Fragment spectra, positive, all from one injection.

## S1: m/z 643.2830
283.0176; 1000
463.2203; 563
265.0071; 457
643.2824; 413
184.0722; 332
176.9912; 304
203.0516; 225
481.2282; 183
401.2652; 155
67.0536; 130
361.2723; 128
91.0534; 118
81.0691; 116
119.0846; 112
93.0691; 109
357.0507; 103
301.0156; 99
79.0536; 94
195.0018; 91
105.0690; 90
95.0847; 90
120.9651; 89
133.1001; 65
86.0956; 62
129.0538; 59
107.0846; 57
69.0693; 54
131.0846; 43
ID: Losses from the precursor: C6H10O5 to 481.2282. Small ions: 133.1001 C10H13+, 129.0538 C6H9O3+, 119.0846 C9H11+, 107.0846 C8H11+, 105.0690 C8H9+, 95.0847 C7H11+, 93.0691 C7H9+, 91.0534 C7H7+, 86.0956 C5H12N+, 81.0691 C6H9+, 79.0536 C6H7+, 69.0693 C5H9+, 67.0536 C5H7+. Formula candidates: C29H49NaO12P+ (score 0.34, explains 96%); C31H44N2NaO11+ (score 0.16, explains 94%). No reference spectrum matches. RT 923 s.

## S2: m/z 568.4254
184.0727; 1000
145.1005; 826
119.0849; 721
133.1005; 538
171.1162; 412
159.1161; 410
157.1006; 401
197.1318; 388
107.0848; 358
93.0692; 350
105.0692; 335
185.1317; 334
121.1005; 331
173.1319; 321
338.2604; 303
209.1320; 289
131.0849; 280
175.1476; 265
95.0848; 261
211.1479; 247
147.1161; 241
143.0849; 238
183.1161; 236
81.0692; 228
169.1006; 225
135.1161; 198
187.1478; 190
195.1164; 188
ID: Small ions: 173.1319 C13H17+, 171.1162 C13H15+, 169.1006 C13H13+, 159.1161 C12H15+, 157.1006 C12H13+, 147.1161 C11H15+, 145.1005 C11H13+, 143.0849 C11H11+, 135.1161 C10H15+, 133.1005 C10H13+, 131.0849 C10H11+, 121.1005 C9H13+, 119.0849 C9H11+, 107.0848 C8H11+, 105.0692 C8H9+, 95.0848 C7H11+, 93.0692 C7H9+, 81.0692 C6H9+. Formula: undetermined. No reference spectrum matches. RT 924 s.

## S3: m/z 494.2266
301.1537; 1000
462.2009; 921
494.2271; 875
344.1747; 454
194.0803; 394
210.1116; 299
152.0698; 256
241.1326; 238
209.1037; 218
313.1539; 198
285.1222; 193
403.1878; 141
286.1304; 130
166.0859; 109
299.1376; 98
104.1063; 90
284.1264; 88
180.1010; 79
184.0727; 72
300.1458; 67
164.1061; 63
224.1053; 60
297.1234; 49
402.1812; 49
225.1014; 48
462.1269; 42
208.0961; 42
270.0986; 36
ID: Ion formula C27H32N3O6+; adduct and structure open. Confidence 0.92. RT 924 s.
Fragment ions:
  104.1063 C5H14NO+
  152.0698 C8H10NO2+
  164.1061 C10H14NO+
  166.0859 C9H12NO2+
  180.1010 C10H14NO2+
  194.0803 C10H12NO3+
  208.0961 C11H14NO3+
  209.1037 C11H15NO3+•
  210.1116 C11H16NO3+
  224.1053 C15H14NO+
  225.1014 C14H13N2O+
  241.1326 C15H17N2O+
  284.1264 C17H18NO3+
  285.1222 C16H17N2O3+
  299.1376 C17H19N2O3+
  344.1747 C24H24O2+•
  403.1878 C26H27O4+ (CH5N3O2 lost)
  494.2271 precursor

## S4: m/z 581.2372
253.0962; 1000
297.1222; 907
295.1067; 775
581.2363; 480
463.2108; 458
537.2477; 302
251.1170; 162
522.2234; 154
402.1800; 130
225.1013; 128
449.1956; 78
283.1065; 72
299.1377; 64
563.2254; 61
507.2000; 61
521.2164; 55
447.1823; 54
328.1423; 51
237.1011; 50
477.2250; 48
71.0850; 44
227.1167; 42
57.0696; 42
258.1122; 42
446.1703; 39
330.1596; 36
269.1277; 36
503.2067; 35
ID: Likely formula C33H32N4O6 ([M+H]+, ion C33H33N4O6+). Confidence 0.86. RT 924 s.
Fragment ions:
  57.0696 C4H9+
  71.0850 C5H11+
  225.1013 C14H13N2O+
  227.1167 C14H15N2O+
  237.1011 C15H13N2O+
  251.1170 C16H15N2O+
  253.0962 C15H13N2O2+
  283.1065 C16H15N2O3+
  295.1067 C17H15N2O3+
  297.1222 C17H17N2O3+
  299.1377 C17H19N2O3+
  328.1423 C21H18N3O+
  507.2000 C30H27N4O4+ (C3H6O2 lost)
  537.2477 C32H33N4O4+ (CO2 lost)
  563.2254 C33H31N4O5+ (H2O lost)
  581.2363 precursor

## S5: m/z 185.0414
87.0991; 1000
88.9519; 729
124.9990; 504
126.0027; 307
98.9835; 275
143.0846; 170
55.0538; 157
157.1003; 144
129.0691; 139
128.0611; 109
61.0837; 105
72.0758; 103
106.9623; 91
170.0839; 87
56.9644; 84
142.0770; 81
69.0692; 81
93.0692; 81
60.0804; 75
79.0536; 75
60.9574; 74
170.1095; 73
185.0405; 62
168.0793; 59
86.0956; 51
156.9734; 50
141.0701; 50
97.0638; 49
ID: Best ion formula, uncertain: C6H10NaO5+. This spectrum alone may not be enough to confirm it. Some main peaks are unassigned, so the spectrum may be mixed. RT 924 s.

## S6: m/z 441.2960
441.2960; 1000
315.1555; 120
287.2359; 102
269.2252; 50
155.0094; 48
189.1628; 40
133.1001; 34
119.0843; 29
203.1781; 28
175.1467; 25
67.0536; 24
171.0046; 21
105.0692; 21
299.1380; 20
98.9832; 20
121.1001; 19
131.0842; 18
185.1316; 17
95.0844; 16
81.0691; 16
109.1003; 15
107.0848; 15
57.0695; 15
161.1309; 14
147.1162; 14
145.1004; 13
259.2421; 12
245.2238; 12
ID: Best ion formula, uncertain: C26H42NaO4+. Confidence 0.66. RT 924 s.
Possible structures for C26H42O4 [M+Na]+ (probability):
  Maxacalcitol, C=C1C(=CC=C2CCCC3(C)C2CCC3C(C)OCCC(C)(C)O)CC(O)CC1O (26%)
  none of these (74%)
Fragment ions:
  57.0695 C4H9+
  67.0536 C5H7+
  81.0691 C6H9+
  95.0844 C7H11+
  105.0692 C8H9+
  107.0848 C8H11+
  109.1003 C8H13+
  119.0843 C9H11+
  121.1001 C9H13+
  131.0842 C10H11+
  133.1001 C10H13+
  145.1004 C11H13+
  147.1162 C11H15+
  161.1309 C12H17+
  175.1467 C13H19+
  185.1316 C14H17+
  189.1628 C14H21+
  203.1781 C15H23+
  245.2238 C18H29+
  269.2252 C20H29+
  287.2359 C20H31O+
  315.1555 C17H24NaO4+
  441.2960 precursor

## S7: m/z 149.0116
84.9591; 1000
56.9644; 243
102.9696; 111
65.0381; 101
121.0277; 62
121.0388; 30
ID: Probably not a sample metabolite as such: calcium adduct ion, CaC3H9O4+. A better scan would help confirm this. Confidence 0.94. RT 924 s.

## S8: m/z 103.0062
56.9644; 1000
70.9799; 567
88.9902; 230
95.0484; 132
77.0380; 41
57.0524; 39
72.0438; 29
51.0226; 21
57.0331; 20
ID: Probably not a sample metabolite as such: calcium adduct ion, CaC2H7O2+. Confidence 0.65. RT 924 s.

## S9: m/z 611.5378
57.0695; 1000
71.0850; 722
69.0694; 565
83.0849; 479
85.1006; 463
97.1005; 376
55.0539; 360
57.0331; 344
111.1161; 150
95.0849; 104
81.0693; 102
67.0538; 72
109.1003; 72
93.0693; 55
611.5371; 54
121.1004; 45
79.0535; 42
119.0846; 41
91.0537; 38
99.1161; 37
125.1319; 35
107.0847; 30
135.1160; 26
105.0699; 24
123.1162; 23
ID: Best ion formula, uncertain: C39H72NaO3+. This ion alone may not settle the call. Confidence 0.55. RT 924 s.
Fragment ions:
  55.0539 C4H7+
  57.0331 C3H5O+
  57.0695 C4H9+
  67.0538 C5H7+
  69.0694 C5H9+
  71.0850 C5H11+
  79.0535 C6H7+
  81.0693 C6H9+
  83.0849 C6H11+
  85.1006 C6H13+
  93.0693 C7H9+
  95.0849 C7H11+
  97.1005 C7H13+
  109.1003 C8H13+
  111.1161 C8H15+
  119.0846 C9H11+
  121.1004 C9H13+
  611.5371 precursor

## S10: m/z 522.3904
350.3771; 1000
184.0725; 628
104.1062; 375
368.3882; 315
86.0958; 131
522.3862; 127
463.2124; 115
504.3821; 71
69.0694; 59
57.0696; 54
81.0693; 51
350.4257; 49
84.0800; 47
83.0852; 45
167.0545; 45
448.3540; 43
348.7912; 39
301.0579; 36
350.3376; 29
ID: Best ion formula, uncertain: C27H57NO6P+. A better scan would help confirm this. RT 925 s.

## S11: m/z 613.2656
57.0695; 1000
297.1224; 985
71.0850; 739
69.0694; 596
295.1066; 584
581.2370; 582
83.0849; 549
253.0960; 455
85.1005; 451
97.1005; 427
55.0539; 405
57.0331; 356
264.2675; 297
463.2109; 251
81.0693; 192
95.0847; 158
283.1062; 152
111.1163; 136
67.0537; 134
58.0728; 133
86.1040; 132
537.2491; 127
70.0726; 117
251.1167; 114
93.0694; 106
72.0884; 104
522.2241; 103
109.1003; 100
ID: Likely formula C34H36N4O7 ([M+H]+, ion C34H37N4O7+). A better scan would help confirm this. Confidence 0.72. RT 925 s.
Fragment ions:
  55.0539 C4H7+
  57.0331 C3H5O+
  57.0695 C4H9+
  67.0537 C5H7+
  69.0694 C5H9+
  71.0850 C5H11+
  81.0693 C6H9+
  83.0849 C6H11+
  85.1005 C6H13+
  93.0694 C7H9+
  95.0847 C7H11+
  97.1005 C7H13+
  109.1003 C8H13+
  111.1163 C8H15+
  251.1167 C16H15N2O+
  253.0960 C15H13N2O2+
  283.1062 C16H15N2O3+
  295.1066 C17H15N2O3+
  522.2241 C33H32NO5+ (CH5N3O2 lost)
  581.2370 C33H33N4O6+ (CH4O lost)

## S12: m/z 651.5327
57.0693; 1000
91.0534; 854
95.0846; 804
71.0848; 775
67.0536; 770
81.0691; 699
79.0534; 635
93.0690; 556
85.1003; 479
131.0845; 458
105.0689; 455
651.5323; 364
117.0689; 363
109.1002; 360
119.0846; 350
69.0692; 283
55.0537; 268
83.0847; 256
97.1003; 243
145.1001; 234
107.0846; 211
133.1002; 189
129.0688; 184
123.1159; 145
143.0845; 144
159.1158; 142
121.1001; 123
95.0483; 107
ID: Best ion formula, uncertain: C43H71O4+. RT 925 s.
Fragment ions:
  55.0537 C4H7+
  57.0693 C4H9+
  67.0536 C5H7+
  69.0692 C5H9+
  71.0848 C5H11+
  79.0534 C6H7+
  81.0691 C6H9+
  83.0847 C6H11+
  85.1003 C6H13+
  91.0534 C7H7+
  93.0690 C7H9+
  95.0483 C6H7O+
  95.0846 C7H11+
  97.1003 C7H13+
  105.0689 C8H9+
  107.0846 C8H11+
  109.1002 C8H13+
  117.0689 C9H9+
  119.0846 C9H11+
  121.1001 C9H13+
  123.1159 C9H15+
  129.0688 C10H9+
  131.0845 C10H11+
  133.1002 C10H13+
  143.0845 C11H11+
  145.1001 C11H13+
  159.1158 C12H15+
  651.5323 precursor

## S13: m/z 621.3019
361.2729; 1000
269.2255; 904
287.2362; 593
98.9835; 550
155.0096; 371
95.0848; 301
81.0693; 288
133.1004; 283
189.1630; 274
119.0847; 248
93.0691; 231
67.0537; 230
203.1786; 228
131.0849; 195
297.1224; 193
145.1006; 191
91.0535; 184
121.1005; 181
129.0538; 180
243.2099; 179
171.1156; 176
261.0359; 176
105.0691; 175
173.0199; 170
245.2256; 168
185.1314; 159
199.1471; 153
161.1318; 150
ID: Ion formula C29H50O12P+; adduct and structure open. Class: Glycerophospholipids. Confidence 0.99. RT 925 s.
Fragment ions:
  67.0537 C5H7+
  81.0693 C6H9+
  91.0535 C7H7+
  93.0691 C7H9+
  95.0848 C7H11+
  98.9835 H4O4P+
  105.0691 C8H9+
  119.0847 C9H11+
  121.1005 C9H13+
  129.0538 C6H9O3+
  131.0849 C10H11+
  133.1004 C10H13+
  145.1006 C11H13+
  155.0096 C3H8O5P+
  161.1318 C12H17+
  171.1156 C13H15+
  173.0199 C3H10O6P+
  185.1314 C14H17+
  189.1630 C14H21+
  199.1471 C15H19+
  203.1786 C15H23+
  243.2099 C18H27+
  245.2256 C18H29+
  261.0359 C6H14O9P+
  269.2255 C20H29+
  297.1224 C15H22O4P+

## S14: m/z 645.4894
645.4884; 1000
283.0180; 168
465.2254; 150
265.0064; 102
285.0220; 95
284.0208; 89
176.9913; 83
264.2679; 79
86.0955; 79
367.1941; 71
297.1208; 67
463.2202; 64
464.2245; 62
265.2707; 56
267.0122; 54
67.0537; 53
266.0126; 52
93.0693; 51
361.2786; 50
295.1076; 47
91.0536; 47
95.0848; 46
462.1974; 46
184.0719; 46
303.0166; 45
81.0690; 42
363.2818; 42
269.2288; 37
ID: Small ions: 95.0848 C7H11+, 93.0693 C7H9+, 91.0536 C7H7+, 86.0955 C5H12N+, 81.0690 C6H9+, 67.0537 C5H7+. Formula: undetermined. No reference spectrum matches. RT 926 s.

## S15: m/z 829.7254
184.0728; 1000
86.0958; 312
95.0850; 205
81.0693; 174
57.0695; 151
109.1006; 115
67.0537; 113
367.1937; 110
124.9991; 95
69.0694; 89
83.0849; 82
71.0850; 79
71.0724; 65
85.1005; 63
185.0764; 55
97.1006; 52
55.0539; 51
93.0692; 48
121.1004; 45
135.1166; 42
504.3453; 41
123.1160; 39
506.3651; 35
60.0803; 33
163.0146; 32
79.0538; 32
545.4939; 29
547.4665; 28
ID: Small ions: 109.1006 C8H13+, 97.1006 C7H13+, 95.0850 C7H11+, 86.0958 C5H12N+, 85.1005 C6H13+, 83.0849 C6H11+, 81.0693 C6H9+, 71.0850 C5H11+, 69.0694 C5H9+, 67.0537 C5H7+, 57.0695 C4H9+, 55.0539 C4H7+. Formula: undetermined. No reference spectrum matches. RT 927 s.

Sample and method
Species: Homo sapiens
Acquired on: Orbitrap Fusion Lumos
Run details: material: plasma (NIST RM 8231 suite); extract: cold ethanol protein precipitation; group: suite 2 material C; method: C18 HSS T3, positive mode
Dataset: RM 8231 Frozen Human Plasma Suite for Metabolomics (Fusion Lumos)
